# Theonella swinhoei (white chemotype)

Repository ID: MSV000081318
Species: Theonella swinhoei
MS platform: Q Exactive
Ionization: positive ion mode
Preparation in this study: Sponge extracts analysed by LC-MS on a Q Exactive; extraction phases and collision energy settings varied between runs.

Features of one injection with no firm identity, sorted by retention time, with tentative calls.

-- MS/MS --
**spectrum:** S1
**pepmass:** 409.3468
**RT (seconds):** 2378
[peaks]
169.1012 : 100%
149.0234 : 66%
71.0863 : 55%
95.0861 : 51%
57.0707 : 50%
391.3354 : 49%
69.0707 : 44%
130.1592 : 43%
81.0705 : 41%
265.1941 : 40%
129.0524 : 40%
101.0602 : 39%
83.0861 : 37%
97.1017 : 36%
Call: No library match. No confident formula. Small ions: 130.1592 C8H20N+, 101.0602 C5H9O2+, 97.1017 C7H13+, 95.0861 C7H11+, 83.0861 C6H11+, 81.0705 C6H9+, 71.0863 C5H11+, 69.0707 C5H9+, 57.0707 C4H9+.

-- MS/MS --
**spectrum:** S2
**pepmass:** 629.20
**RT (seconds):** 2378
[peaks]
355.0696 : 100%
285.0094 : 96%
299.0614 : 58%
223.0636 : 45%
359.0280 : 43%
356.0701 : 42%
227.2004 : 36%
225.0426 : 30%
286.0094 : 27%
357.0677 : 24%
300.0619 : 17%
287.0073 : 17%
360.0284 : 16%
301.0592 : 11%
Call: Reads as siloxane background ion.

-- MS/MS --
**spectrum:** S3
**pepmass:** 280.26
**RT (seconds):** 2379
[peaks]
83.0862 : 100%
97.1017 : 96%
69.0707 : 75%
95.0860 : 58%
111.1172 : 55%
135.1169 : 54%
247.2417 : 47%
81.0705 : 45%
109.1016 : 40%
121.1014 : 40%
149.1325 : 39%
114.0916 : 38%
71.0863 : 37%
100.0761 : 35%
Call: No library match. No confident formula. Small ions: 71.0863 C5H11+, 69.0707 C5H9+.

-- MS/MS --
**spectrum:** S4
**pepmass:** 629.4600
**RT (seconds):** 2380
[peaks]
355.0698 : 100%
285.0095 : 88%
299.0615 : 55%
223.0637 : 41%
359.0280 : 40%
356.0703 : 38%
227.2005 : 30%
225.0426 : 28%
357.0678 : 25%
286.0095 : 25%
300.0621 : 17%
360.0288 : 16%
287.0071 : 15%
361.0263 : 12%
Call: Reads as siloxane background ion.

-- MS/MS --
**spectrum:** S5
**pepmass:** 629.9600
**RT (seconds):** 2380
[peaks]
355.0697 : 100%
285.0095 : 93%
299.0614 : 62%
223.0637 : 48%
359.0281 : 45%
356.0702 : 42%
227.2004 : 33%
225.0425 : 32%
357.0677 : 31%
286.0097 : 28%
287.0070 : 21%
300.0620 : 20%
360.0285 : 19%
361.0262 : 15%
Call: Reads as siloxane background ion.

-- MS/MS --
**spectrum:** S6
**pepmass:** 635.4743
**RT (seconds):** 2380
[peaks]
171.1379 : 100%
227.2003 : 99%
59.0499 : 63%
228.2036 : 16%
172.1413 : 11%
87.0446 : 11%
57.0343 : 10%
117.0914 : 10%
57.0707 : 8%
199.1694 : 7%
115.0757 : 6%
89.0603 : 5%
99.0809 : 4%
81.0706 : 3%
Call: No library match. No confident formula. Small ions: 117.0914 C6H13O2+, 115.0757 C6H11O2+, 87.0446 C4H7O2+, 59.0499 C3H7O+, 57.0707 C4H9+, 57.0343 C3H5O+.

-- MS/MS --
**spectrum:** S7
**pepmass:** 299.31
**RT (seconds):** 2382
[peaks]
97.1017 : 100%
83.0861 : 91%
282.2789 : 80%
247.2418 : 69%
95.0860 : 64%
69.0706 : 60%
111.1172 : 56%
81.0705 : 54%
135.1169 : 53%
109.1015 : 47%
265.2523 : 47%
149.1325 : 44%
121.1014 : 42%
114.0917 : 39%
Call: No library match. No confident formula. Small ions: 97.1017 C7H13+, 95.0860 C7H11+, 83.0861 C6H11+, 81.0705 C6H9+, 69.0706 C5H9+.

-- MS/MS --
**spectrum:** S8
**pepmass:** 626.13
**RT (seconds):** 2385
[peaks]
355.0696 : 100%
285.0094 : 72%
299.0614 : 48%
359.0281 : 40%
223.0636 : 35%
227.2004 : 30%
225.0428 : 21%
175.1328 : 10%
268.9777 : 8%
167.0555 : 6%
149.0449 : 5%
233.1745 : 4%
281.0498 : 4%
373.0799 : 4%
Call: Reads as siloxane background ion.

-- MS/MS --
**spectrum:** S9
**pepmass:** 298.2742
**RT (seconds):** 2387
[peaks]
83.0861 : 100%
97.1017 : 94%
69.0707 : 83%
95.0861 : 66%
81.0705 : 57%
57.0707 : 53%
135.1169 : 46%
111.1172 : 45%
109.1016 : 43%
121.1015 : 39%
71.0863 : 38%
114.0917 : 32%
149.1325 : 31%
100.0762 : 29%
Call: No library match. No confident formula. Small ions: 114.0917 C6H12NO+, 111.1172 C8H15+, 109.1016 C8H13+, 100.0762 C5H10NO+, 97.1017 C7H13+, 95.0861 C7H11+, 83.0861 C6H11+, 81.0705 C6H9+, 71.0863 C5H11+, 69.0707 C5H9+, 57.0707 C4H9+.

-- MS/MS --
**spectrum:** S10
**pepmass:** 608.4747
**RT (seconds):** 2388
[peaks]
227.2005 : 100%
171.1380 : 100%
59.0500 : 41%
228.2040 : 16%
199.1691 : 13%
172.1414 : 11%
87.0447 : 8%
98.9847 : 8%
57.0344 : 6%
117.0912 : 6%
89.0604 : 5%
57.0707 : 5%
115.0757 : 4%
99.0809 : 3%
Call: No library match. No confident formula. Small ions: 89.0604 C4H9O2+, 87.0447 C4H7O2+, 59.0500 C3H7O+, 57.0344 C3H5O+.

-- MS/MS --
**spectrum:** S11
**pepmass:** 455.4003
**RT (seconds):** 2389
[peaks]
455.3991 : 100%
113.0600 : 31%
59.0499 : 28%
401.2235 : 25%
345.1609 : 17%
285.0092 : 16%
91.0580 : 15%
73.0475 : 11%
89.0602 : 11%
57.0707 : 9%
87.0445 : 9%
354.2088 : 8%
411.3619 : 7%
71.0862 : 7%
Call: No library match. No confident formula. Small ions: 113.0600 C6H9O2+, 89.0602 C4H9O2+, 87.0445 C4H7O2+, 71.0862 C5H11+, 59.0499 C3H7O+, 57.0707 C4H9+. Possible markers: 89.0602 (polyethylene glycol unit).

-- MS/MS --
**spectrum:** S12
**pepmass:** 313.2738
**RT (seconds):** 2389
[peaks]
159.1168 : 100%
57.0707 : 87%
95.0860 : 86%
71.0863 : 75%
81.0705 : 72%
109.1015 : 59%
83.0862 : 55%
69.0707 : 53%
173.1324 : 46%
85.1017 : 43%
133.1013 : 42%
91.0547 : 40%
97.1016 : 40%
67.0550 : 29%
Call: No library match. No confident formula. Small ions: 109.1015 C8H13+, 97.1016 C7H13+, 95.0860 C7H11+, 91.0547 C7H7+, 85.1017 C6H13+, 83.0862 C6H11+, 81.0705 C6H9+, 71.0863 C5H11+, 69.0707 C5H9+, 67.0550 C5H7+, 57.0707 C4H9+. Possible markers: 91.0547 (benzyl or tropylium).

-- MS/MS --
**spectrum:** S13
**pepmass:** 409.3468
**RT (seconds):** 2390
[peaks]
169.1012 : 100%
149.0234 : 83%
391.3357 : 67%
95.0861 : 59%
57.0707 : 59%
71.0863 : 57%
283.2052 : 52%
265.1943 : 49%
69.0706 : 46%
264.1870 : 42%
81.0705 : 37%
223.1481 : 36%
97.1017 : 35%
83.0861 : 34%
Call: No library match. No confident formula. Small ions: 97.1017 C7H13+, 95.0861 C7H11+, 83.0861 C6H11+, 81.0705 C6H9+, 71.0863 C5H11+, 69.0706 C5H9+, 57.0707 C4H9+.

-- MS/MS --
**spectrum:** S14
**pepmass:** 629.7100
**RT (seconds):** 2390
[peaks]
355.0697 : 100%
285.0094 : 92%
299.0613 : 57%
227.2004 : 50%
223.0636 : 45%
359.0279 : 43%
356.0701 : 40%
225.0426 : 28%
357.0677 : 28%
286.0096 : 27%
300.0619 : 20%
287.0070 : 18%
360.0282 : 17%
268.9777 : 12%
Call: Reads as siloxane background ion.

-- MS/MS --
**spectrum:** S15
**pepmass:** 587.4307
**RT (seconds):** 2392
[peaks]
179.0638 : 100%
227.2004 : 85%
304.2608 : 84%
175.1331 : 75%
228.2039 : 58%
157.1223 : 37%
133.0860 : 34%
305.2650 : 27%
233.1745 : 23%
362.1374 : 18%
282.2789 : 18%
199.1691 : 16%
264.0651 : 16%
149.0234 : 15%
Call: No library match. No confident formula.

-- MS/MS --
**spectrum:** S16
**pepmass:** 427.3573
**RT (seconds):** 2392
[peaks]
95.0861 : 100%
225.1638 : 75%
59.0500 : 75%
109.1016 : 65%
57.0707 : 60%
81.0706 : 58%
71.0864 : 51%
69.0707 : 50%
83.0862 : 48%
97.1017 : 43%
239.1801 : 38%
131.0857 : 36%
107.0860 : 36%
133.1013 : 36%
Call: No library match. No confident formula. Small ions: 131.0857 C10H11+, 109.1016 C8H13+, 107.0860 C8H11+, 97.1017 C7H13+, 95.0861 C7H11+, 83.0862 C6H11+, 81.0706 C6H9+, 71.0864 C5H11+, 69.0707 C5H9+, 59.0500 C3H7O+, 57.0707 C4H9+.

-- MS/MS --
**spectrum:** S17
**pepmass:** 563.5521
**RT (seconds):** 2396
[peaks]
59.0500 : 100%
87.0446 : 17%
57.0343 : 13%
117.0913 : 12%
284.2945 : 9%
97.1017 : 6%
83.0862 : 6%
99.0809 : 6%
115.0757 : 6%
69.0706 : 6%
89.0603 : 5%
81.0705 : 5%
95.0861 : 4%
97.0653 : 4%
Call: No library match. No confident formula. Small ions: 117.0913 C6H13O2+, 115.0757 C6H11O2+, 99.0809 C6H11O+, 97.1017 C7H13+, 89.0603 C4H9O2+, 87.0446 C4H7O2+, 83.0862 C6H11+, 69.0706 C5H9+, 59.0500 C3H7O+, 57.0343 C3H5O+.

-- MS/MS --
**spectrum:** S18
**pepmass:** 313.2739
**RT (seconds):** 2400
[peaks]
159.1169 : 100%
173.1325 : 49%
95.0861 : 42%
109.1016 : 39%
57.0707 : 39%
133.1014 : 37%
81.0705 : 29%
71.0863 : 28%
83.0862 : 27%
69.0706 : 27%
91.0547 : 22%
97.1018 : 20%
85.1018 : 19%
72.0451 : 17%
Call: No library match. No confident formula. Small ions: 109.1016 C8H13+, 97.1018 C7H13+, 95.0861 C7H11+, 91.0547 C7H7+, 85.1018 C6H13+, 83.0862 C6H11+, 81.0705 C6H9+, 72.0451 C3H6NO+, 71.0863 C5H11+, 69.0706 C5H9+, 57.0707 C4H9+. Possible markers: 91.0547 (benzyl or tropylium).

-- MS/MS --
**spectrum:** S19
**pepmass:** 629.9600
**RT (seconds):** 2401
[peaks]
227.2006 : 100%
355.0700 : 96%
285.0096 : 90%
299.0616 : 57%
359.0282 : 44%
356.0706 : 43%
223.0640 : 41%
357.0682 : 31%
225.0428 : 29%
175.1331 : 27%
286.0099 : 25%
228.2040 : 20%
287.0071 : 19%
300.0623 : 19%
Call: Reads as siloxane background ion.

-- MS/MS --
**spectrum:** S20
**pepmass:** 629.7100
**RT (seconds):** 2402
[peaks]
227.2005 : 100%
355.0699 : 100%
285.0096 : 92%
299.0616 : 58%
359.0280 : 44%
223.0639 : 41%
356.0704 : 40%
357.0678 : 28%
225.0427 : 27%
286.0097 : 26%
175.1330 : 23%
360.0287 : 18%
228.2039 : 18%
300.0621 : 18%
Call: Reads as siloxane background ion. This scan alone may not settle the call.

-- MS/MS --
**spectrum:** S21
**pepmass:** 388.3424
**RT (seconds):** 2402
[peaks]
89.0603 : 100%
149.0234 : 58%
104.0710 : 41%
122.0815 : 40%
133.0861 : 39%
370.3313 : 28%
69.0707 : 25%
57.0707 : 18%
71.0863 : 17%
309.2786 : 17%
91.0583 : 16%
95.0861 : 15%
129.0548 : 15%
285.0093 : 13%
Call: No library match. No confident formula. Small ions: 122.0815 C4H12NO3+, 104.0710 C4H10NO2+, 95.0861 C7H11+, 89.0603 C4H9O2+, 71.0863 C5H11+, 69.0707 C5H9+, 57.0707 C4H9+. Possible markers: 89.0603 (polyethylene glycol unit).

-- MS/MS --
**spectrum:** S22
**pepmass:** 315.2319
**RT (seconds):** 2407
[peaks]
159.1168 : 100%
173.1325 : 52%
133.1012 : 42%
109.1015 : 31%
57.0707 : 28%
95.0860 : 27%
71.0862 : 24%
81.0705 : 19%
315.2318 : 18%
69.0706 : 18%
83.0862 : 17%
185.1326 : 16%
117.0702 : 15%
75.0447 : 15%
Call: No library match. No confident formula. Small ions: 117.0702 C9H9+, 109.1015 C8H13+, 95.0860 C7H11+, 83.0862 C6H11+, 81.0705 C6H9+, 75.0447 C3H7O2+, 71.0862 C5H11+, 69.0706 C5H9+, 57.0707 C4H9+.

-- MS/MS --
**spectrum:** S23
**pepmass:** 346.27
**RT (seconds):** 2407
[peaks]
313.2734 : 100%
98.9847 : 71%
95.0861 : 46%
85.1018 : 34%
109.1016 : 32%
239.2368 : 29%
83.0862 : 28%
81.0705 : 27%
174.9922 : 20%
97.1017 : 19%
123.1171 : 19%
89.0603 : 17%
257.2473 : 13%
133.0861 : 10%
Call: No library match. No confident formula. Small ions: 123.1171 C9H15+, 109.1016 C8H13+, 97.1017 C7H13+, 95.0861 C7H11+, 89.0603 C4H9O2+, 85.1018 C6H13+, 83.0862 C6H11+, 81.0705 C6H9+. Possible markers: 89.0603 (polyethylene glycol unit).

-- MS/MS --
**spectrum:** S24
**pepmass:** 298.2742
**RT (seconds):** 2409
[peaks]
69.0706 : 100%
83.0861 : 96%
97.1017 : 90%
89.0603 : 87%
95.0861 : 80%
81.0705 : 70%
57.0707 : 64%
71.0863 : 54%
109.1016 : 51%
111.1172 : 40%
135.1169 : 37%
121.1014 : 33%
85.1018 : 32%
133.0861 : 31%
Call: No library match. No confident formula. Small ions: 111.1172 C8H15+, 109.1016 C8H13+, 97.1017 C7H13+, 95.0861 C7H11+, 89.0603 C4H9O2+, 85.1018 C6H13+, 83.0861 C6H11+, 81.0705 C6H9+, 71.0863 C5H11+, 69.0706 C5H9+, 57.0707 C4H9+. Possible markers: 89.0603 (polyethylene glycol unit).

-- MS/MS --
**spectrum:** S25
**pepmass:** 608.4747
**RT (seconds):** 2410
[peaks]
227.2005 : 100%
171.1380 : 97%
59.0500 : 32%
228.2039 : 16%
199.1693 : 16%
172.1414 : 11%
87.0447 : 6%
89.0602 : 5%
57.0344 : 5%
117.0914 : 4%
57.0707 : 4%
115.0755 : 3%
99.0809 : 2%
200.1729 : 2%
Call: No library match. No confident formula. Small ions: 89.0602 C4H9O2+, 87.0447 C4H7O2+, 59.0500 C3H7O+, 57.0344 C3H5O+.

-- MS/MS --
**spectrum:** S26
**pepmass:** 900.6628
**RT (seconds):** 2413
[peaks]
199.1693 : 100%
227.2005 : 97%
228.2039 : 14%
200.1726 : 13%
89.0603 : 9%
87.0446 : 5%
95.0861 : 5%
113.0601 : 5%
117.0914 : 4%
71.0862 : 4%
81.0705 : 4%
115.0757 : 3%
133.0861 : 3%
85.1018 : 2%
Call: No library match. No confident formula. Small ions: 89.0603 C4H9O2+, 87.0446 C4H7O2+.

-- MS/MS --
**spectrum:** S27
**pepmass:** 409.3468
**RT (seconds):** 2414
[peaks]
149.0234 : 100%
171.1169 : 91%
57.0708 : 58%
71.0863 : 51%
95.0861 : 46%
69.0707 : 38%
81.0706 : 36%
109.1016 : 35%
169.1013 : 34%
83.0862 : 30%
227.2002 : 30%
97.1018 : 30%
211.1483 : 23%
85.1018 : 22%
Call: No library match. No confident formula. Small ions: 109.1016 C8H13+, 97.1018 C7H13+, 95.0861 C7H11+, 85.1018 C6H13+, 83.0862 C6H11+, 81.0706 C6H9+, 71.0863 C5H11+, 69.0707 C5H9+, 57.0708 C4H9+.

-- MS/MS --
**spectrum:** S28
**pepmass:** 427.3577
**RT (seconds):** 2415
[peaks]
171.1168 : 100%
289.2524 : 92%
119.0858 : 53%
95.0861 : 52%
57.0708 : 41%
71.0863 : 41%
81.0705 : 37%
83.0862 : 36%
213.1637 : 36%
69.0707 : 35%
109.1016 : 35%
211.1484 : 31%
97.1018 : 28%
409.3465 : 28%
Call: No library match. No confident formula. Small ions: 119.0858 C9H11+, 109.1016 C8H13+, 97.1018 C7H13+, 95.0861 C7H11+, 83.0862 C6H11+, 81.0705 C6H9+, 71.0863 C5H11+, 69.0707 C5H9+, 57.0708 C4H9+.

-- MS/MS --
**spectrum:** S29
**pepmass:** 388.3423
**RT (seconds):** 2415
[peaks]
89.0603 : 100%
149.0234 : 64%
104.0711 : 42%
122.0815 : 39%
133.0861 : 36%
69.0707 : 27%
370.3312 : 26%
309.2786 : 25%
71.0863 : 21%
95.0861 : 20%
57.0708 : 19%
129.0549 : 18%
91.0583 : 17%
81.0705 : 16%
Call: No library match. No confident formula. Small ions: 129.0549 C6H9O3+, 122.0815 C4H12NO3+, 104.0711 C4H10NO2+, 95.0861 C7H11+, 89.0603 C4H9O2+, 81.0705 C6H9+, 71.0863 C5H11+, 69.0707 C5H9+, 57.0708 C4H9+. Possible markers: 89.0603 (polyethylene glycol unit).
